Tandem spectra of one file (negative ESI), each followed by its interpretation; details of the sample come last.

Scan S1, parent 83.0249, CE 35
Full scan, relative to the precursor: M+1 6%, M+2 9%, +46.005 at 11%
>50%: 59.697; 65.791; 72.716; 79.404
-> Best ion formula, uncertain: C3H3N2O-. This scan alone may not settle the call. Much of the strong signal is not assigned to this ion. Retention time: 734 s.

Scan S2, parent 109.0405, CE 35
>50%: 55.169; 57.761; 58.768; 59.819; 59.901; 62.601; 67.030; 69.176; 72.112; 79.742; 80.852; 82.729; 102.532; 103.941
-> Ion formula C5H5N2O-; adduct and structure open. This scan alone may not settle the call. Much of the strong signal is not assigned to this ion. The spectrum may be mixed. Retention time: 735 s.

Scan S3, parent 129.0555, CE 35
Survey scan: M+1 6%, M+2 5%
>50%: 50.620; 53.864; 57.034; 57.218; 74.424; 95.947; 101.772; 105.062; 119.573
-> Best ion formula, uncertain: C6H9O3-. This scan alone may not settle the call. Much of the strong signal is not assigned to this ion. Retention time: 736 s.

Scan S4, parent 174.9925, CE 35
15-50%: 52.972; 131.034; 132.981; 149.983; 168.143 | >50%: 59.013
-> Neutral losses: C2H2O to 132.981. Retention time: 733 s.

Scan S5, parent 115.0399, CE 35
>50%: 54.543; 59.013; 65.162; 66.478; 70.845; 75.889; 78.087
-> Ion formula C5H7O3-; adduct and structure open. This scan alone may not settle the call. Much of the strong signal is not assigned to this ion. The spectrum may be mixed. Retention time: 734 s.

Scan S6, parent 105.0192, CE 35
>50%: 59.014 [C2H3O2- (CH2O2 lost)]
-> Ion formula C3H5O4-; adduct and structure open. This scan alone may not settle the call. Confidence 0.98. Retention time: 737 s.

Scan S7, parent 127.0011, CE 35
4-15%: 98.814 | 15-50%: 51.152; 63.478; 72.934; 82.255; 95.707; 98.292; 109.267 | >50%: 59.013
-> Best ion formula, uncertain: C3H4NaO4-. Another ion of the same compound would help confirm this. Much of the strong signal is not assigned to this ion. Retention time: 735 s.

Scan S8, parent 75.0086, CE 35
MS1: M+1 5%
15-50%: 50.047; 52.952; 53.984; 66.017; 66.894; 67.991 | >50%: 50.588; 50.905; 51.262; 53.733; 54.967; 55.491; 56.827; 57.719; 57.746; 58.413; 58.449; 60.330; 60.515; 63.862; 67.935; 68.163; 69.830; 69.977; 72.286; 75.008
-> Reads as inorganic or metal-containing ion. Confidence 0.65. Retention time: 735 s.

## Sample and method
Species: Vibrio cholerae
Instrument: Thermo Fusion Orbitrap
This injection: method: hilic neg; strain: N16961 background; material: bacterial cells; genotype: wild type; sample source: Bacterial origin
Dataset: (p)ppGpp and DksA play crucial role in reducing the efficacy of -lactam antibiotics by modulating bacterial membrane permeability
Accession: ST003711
